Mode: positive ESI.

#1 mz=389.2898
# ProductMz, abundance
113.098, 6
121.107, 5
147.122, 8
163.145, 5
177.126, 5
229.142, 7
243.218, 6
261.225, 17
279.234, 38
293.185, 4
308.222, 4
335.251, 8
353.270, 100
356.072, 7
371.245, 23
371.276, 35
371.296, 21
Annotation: Best ion formula, uncertain: C21H41O6+. Estimated probability 0.59. RT 18.3 min.
Annotated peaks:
- 353.270 C21H37O4+ loss of 2 H2O
- 279.234 C18H31O2+
- 261.225 C18H29O+
- 113.098 C7H13O+

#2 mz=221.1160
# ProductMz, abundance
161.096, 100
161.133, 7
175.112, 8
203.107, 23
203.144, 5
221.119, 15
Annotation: Ion C13H17O3+, likely [M+H]+ of C13H16O3; structure open. Estimated probability 0.73. RT 18.4 min.
Annotated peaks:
- 221.119 C13H17O3+ precursor
- 203.107 C13H15O2+ loss of H2O
- 175.112 C12H15O+ loss of CH2O2
- 161.096 C11H13O+ loss of C2H4O2

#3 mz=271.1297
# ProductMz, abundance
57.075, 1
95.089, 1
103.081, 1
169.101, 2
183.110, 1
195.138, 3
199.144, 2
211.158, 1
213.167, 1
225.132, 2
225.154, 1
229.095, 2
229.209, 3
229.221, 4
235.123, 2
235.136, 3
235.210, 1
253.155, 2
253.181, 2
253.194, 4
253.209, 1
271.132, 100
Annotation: Best ion formula, uncertain: C15H20NaO3+. This ion alone may not settle the call. RT 18.5 min.

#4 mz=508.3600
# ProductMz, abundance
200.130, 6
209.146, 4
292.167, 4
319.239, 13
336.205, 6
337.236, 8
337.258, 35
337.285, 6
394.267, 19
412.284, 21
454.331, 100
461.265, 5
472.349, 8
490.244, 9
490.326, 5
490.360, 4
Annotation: Ion C29H50NO6+, likely [M+H]+ of C29H49NO6; structure open. Likely class: Steroids and steroid derivatives. Estimated probability 0.73. RT 18.6 min.
Candidates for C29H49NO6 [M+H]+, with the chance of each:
- CC(C)OC(=O)CNC(=O)CCC(C)C1CCC2C3C(O)CC4CC(O)CCC4(C)C3CC(O)C12C, p=7%
- Val-CA, CC(C)C(NC(=O)CCC(C)C1CCC2C3C(O)CC4CC(O)CCC4(C)C3CC(O)C12C)C(=O)O, p=5%
- other, p=88%
Annotated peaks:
- 490.360 C29H48NO5+ loss of H2O
- 472.349 C29H46NO4+ loss of 2 H2O
- 454.331 C29H44NO3+ loss of 3 H2O
- 337.258 C17H37O6+
- 337.236 C20H33O4+
- 200.130 C10H18NO3+

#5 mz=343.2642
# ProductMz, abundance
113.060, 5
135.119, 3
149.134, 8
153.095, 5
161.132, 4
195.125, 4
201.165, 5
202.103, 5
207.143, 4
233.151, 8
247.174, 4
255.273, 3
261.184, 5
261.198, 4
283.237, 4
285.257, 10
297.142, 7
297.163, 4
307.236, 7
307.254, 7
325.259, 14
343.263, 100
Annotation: Best ion formula, uncertain: C23H35O2+. RT 18.8 min.

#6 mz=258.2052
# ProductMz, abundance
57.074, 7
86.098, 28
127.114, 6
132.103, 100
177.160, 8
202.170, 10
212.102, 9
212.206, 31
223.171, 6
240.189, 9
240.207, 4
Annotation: Best ion formula, uncertain: C14H28NO3+. This scan alone may not settle the call. Estimated probability 0.66. RT 18.8 min.
Annotated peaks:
- 223.171 C14H23O2+ loss of H2O + NH3
- 132.103 C6H14NO2+
- 127.114 C8H15O+
- 86.098 C5H12N+

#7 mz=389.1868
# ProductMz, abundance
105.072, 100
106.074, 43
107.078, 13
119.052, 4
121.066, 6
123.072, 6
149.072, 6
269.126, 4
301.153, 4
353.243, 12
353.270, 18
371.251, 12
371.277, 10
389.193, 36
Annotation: Best ion formula, uncertain: C22H27O6+. What was isolated is the M+2 isotope of that ion. RT 18.8 min.

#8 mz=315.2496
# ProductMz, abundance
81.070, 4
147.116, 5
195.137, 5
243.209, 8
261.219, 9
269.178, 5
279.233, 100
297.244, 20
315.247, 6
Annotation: Best ion formula, uncertain: C18H35O4+. Estimated probability 0.59. RT 18.9 min.
Annotated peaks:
- 297.244 C18H33O3+ loss of H2O
- 279.233 C18H31O2+ loss of 2 H2O
- 243.209 C18H27+ loss of H8O4
- 147.116 C11H15+
- 81.070 C6H9+

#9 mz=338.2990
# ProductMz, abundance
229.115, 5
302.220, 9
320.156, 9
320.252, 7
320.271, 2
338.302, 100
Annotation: Ion formula C19H41NNaO2+; adduct and structure open. This ion alone may not settle the call. RT 19.0 min.

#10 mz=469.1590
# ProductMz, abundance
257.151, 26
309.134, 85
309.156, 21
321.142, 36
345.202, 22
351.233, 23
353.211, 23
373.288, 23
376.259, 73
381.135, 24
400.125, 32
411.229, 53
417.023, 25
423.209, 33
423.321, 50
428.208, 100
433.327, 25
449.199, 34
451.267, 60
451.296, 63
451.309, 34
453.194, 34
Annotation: Best ion formula, uncertain: C24H30KO7+. This ion alone may not settle the call. RT 19.0 min.

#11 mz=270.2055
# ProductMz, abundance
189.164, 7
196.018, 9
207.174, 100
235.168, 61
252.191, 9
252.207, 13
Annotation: Best ion formula, uncertain: C15H28NO3+. Estimated probability 0.54. RT 19.1 min.
Annotated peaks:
- 235.168 C15H23O2+ loss of H2O + NH3
- 207.174 C14H23O+ loss of CH5NO2
- 189.164 C14H21+ loss of CH7NO3

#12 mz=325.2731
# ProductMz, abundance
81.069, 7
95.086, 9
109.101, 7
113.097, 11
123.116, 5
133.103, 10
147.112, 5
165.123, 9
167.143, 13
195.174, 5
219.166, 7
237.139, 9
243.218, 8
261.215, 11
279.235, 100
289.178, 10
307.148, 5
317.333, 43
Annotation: Best ion formula, uncertain: C20H37O3+. Estimated probability 0.81. RT 19.1 min.
Annotated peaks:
- 279.235 C18H31O2+ loss of C2H6O
- 195.174 C13H23O+
- 167.143 C11H19O+
- 133.103 C10H13+
- 123.116 C9H15+
- 113.097 C7H13O+
- 109.101 C8H13+
- 95.086 C7H11+
- 81.069 C6H9+

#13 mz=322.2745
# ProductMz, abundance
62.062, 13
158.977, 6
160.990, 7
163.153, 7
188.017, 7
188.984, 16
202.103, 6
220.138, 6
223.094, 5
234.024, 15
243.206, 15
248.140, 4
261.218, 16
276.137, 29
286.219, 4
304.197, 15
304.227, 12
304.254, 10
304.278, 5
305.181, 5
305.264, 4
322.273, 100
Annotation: Best ion formula, uncertain: C20H36NO2+. RT 19.2 min.

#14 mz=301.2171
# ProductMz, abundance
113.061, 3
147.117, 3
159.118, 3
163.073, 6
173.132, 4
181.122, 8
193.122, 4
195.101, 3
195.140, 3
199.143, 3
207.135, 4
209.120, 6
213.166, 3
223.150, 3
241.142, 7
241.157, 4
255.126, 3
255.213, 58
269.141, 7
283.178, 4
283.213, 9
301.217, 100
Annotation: Best ion formula, uncertain: C20H29O2+. Estimated probability 0.83. RT 19.2 min.
Annotated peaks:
- 301.217 C20H29O2+ precursor
- 255.213 C19H27+ loss of CH2O2
- 223.150 C17H19+ loss of C3H10O2
- 213.166 C16H21+ loss of C4H8O2
- 195.140 C12H19O2+
- 193.122 C12H17O2+
- 181.122 C11H17O2+
- 173.132 C13H17+
- 159.118 C12H15+
- 147.117 C11H15+
- 113.061 C6H9O2+

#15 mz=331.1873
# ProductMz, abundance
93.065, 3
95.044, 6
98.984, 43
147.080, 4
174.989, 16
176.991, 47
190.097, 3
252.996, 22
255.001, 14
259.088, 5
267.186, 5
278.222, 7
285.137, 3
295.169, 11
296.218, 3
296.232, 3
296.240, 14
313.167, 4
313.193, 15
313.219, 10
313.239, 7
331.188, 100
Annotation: Best ion formula, uncertain: C20H27O4+. This scan alone may not settle the call. Much of the strong signal is not assigned to this ion. RT 19.3 min.

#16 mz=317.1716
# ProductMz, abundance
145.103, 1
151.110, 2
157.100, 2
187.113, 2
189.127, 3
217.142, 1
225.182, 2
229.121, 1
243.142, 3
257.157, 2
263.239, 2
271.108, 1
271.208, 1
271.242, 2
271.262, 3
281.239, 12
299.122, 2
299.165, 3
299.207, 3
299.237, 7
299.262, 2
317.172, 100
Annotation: Ion formula C17H26NaO4+; adduct and structure open. This ion alone may not settle the call. RT 19.4 min.

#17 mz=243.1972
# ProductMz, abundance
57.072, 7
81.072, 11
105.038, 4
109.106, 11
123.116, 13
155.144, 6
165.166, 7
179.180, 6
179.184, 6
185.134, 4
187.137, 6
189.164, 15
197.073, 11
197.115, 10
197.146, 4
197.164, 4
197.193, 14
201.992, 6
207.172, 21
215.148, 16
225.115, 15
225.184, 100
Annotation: Best ion formula, uncertain: C14H27O3+. Estimated probability 0.61. RT 19.5 min.
Candidates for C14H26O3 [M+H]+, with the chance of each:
- 6-Ketomyristic acid, CCCCCCCCC(=O)CCCCC(=O)O, p=15%
- 3-oxotetradecanoic acid, CCCCCCCCCCCC(=O)CC(=O)O, p=5%
- 4-keto myristic acid, CCCCCCCCCCC(=O)CCC(=O)O, p=5%
- 7-Oxotetradecanoic acid, CCCCCCCC(=O)CCCCCC(=O)O, p=4%
- other, p=71%
Annotated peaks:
- 225.184 C14H25O2+ loss of H2O
- 197.193 C13H25O+ loss of CH2O2
- 189.164 C14H21+ loss of 3 H2O
- 179.180 C13H23+ loss of CH2O2 + H2O
- 165.166 C12H21+ loss of C2H6O3
- 155.144 C10H19O+ loss of C4H8O2
- 123.116 C9H15+
- 81.072 C6H9+

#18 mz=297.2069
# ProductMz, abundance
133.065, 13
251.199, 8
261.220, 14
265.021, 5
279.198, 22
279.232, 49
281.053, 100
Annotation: Likely siloxane background ion. Estimated probability 0.95. RT 19.6 min.

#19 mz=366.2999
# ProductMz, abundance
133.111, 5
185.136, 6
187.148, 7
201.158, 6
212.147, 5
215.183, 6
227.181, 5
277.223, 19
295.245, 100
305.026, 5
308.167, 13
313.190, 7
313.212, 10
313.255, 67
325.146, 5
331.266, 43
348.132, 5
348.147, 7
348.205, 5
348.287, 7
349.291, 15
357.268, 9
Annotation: Best ion formula, uncertain: C22H40NO3+. Estimated probability 0.88. RT 19.6 min.
Annotated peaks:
- 331.266 C22H35O2+ loss of H2O + NH3
- 313.255 C22H33O+ loss of 2 H2O + NH3
- 295.245 C22H31+ loss of H9NO3
- 187.148 C14H19+

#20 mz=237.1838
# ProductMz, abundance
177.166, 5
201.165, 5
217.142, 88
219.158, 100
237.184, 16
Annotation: Best ion formula, uncertain: C15H25O2+. This ion alone may not settle the call. Much of the strong signal is not assigned to this ion. RT 19.6 min.

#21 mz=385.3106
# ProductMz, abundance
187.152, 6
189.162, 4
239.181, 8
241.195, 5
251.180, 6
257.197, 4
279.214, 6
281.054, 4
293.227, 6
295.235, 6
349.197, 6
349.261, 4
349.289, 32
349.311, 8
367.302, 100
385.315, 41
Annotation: Best ion formula, uncertain: C26H41O2+. Estimated probability 0.59. RT 19.8 min.
Annotated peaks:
- 385.315 C26H41O2+ precursor
- 367.302 C26H39O+ loss of H2O
- 349.289 C26H37+ loss of 2 H2O
- 241.195 C18H25+
- 239.181 C18H23+

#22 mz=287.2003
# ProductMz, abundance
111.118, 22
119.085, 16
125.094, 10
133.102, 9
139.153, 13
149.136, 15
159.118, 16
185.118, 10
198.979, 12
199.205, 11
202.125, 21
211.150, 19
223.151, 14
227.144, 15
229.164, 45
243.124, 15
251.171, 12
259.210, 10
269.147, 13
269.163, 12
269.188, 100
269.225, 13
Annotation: Best ion formula, uncertain: C19H27O2+. Estimated probability 0.86. RT 19.8 min.
Annotated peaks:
- 269.188 C19H25O+ loss of H2O
- 259.210 C18H27O+ loss of CO
- 227.144 C16H19O+ loss of C3H8O
- 223.151 C17H19+ loss of C2H8O2
- 211.150 C16H19+ loss of C3H8O2
- 159.118 C12H15+
- 133.102 C10H13+
- 119.085 C9H11+
- 111.118 C8H15+

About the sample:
MS platform: TripleTOF 5600
Run details: material: culture medium; method: TripleTOF 5600+ positive, Phenyl-Hexyl nanoLC; run type: medium control; treatment: 1 M NaCl (optimal)
Data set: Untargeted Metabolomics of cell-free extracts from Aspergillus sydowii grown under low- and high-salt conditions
Keywords: untargeted metabolomics, exometabolome, aspergillus
Repository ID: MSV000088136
